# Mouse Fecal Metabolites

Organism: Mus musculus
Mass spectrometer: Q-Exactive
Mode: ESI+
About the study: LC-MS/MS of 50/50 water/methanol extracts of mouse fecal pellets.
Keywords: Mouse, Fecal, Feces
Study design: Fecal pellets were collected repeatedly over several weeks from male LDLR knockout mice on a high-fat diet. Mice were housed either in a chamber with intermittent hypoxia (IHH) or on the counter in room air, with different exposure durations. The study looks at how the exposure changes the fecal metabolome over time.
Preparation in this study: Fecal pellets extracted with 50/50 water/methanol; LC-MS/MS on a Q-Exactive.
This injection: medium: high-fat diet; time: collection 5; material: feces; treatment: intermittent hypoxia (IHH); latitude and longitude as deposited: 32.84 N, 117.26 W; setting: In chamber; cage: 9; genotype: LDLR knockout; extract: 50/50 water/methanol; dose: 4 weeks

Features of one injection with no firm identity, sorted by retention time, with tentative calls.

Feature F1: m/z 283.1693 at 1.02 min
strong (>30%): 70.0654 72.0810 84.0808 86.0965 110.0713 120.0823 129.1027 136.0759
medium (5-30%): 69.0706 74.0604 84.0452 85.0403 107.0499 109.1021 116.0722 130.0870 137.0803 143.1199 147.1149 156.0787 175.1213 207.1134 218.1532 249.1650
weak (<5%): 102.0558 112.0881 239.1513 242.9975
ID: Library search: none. No confident formula. Fragments with one fitting formula: 109.1021 C8H13+, 107.0499 C7H7O+, 86.0965 C5H12N+, 84.0808 C5H10N+, 74.0604 C3H8NO+, 72.0810 C4H10N+, 70.0654 C4H8N+, 69.0706 C5H9+. Possible markers: 86.0965 (leucine or isoleucine immonium), 84.0808 (lysine or pipecolate immonium), 70.0654 (proline immonium).

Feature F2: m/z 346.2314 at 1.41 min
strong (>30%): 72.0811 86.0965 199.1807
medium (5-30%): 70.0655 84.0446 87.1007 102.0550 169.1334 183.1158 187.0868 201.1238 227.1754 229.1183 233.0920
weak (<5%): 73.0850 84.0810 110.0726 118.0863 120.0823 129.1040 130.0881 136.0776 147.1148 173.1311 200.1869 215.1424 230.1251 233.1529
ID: Likely formula C16H31N3O5 ([M+H]+, ion C16H32N3O5+). Likely class: Polypeptides. A better scan would help confirm this.
Peaks:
70.0655 C4H8N+
72.0811 C4H10N+
84.0446 C4H6NO+
84.0810 C5H10N+
86.0965 C5H12N+
102.0550 C4H8NO2+
118.0863 C5H12NO2+
169.1334 C9H17N2O+ loss of C7H15NO4
183.1158 C14H15+ loss of C2H17N3O5
187.0868 C11H11N2O+ loss of C5H21NO4
199.1807 C11H23N2O+ loss of C5H9NO4
201.1238 C9H17N2O3+ loss of C7H15NO2
227.1754 C12H23N2O2+ loss of C4H9NO3
229.1183 C10H17N2O4+ loss of C6H15NO

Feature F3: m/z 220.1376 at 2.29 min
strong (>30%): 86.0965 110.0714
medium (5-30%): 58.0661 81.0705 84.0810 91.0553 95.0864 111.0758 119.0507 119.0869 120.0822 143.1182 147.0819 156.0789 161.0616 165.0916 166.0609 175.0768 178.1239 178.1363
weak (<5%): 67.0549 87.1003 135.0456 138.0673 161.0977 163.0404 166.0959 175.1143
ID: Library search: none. No confident formula. Fragments with one fitting formula: 86.0965 C5H12N+, 84.0810 C5H10N+, 58.0661 C3H8N+. Possible markers: 86.0965 (leucine or isoleucine immonium).

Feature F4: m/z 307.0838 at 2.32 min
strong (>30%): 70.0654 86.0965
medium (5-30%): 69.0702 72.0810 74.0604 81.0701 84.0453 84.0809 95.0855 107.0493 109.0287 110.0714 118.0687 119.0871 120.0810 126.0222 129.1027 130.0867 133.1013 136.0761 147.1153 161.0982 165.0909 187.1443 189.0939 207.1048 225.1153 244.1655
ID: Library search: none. No confident formula. Fragments with one fitting formula: 133.1013 C10H13+, 120.0810 C8H10N+, 95.0855 C7H11+, 86.0965 C5H12N+, 84.0809 C5H10N+, 84.0453 C4H6NO+, 81.0701 C6H9+, 74.0604 C3H8NO+, 72.0810 C4H10N+, 70.0654 C4H8N+, 69.0702 C5H9+. Possible markers: 120.0810 (phenylalanine immonium), 86.0965 (leucine or isoleucine immonium), 84.0809 (lysine or pipecolate immonium).

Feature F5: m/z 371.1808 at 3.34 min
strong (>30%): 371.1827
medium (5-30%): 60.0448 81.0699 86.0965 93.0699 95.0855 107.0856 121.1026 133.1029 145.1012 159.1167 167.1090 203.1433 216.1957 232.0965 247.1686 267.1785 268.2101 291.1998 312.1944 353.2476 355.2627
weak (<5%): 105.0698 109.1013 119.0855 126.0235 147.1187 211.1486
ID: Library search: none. No confident formula. Fragments with one fitting formula: 159.1167 C12H15+, 145.1012 C11H13+, 119.0855 C9H11+, 109.1013 C8H13+, 107.0856 C8H11+, 105.0698 C8H9+, 95.0855 C7H11+, 93.0699 C7H9+, 86.0965 C5H12N+, 81.0699 C6H9+, 60.0448 C2H6NO+. Possible markers: 86.0965 (leucine or isoleucine immonium).

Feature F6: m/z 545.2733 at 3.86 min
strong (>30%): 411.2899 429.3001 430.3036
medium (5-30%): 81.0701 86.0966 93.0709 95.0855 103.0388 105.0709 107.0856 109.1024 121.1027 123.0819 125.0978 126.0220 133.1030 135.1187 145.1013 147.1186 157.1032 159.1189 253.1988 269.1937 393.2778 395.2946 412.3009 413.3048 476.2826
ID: Ion formula probably C27H45O9S+. Likely class: Steroids and steroid derivatives.
Peaks:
81.0701 C6H9+
93.0709 C7H9+
95.0855 C7H11+
103.0388 C4H7O3+
105.0709 C8H9+
107.0856 C8H11+
109.1024 C8H13+
145.1013 C11H13+
253.1988 C16H29S+
269.1937 C16H29OS+
411.2899 C24H43O3S+ loss of C3H2O6
429.3001 C24H45O4S+ loss of C3O5

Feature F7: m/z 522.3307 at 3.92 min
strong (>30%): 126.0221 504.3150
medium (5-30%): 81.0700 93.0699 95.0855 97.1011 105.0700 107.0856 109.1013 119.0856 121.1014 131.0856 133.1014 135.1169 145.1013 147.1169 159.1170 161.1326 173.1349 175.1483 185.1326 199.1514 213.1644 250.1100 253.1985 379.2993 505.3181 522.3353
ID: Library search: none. No confident formula. Fragments with one fitting formula: 161.1326 C12H17+, 159.1170 C12H15+, 147.1169 C11H15+, 145.1013 C11H13+, 135.1169 C10H15+, 133.1014 C10H13+, 131.0856 C10H11+, 121.1014 C9H13+, 119.0856 C9H11+, 109.1013 C8H13+, 107.0856 C8H11+, 105.0700 C8H9+, 97.1011 C7H13+, 95.0855 C7H11+, 93.0699 C7H9+, 81.0700 C6H9+.

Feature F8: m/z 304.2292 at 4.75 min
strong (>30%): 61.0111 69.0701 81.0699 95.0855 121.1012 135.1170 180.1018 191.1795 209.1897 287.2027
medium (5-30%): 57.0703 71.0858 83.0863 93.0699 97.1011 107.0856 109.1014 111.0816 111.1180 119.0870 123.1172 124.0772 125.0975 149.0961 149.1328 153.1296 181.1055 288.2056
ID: Ion formula probably C16H34NO2S+. A better scan would help confirm this.
Peaks:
57.0703 C4H9+
61.0111 C2H5S+
69.0701 C5H9+
71.0858 C5H11+
81.0699 C6H9+
83.0863 C6H11+
93.0699 C7H9+
95.0855 C7H11+
97.1011 C7H13+
107.0856 C8H11+ loss of C8H23NO2S
109.1014 C8H13+ loss of C8H21NO2S
111.0816 C7H11O+ loss of C9H23NOS
111.1180 C8H15+ loss of C8H19NO2S
121.1012 C9H13+ loss of C7H21NO2S
123.1172 C9H15+ loss of C7H19NO2S
135.1170 C10H15+ loss of C6H19NO2S
149.0961 C10H13O+ loss of C6H21NOS
149.1328 C11H17+ loss of C5H17NO2S
191.1795 C14H23+ loss of C2H11NO2S
209.1897 C14H25O+ loss of C2H9NOS
287.2027 C16H31O2S+ loss of NH3
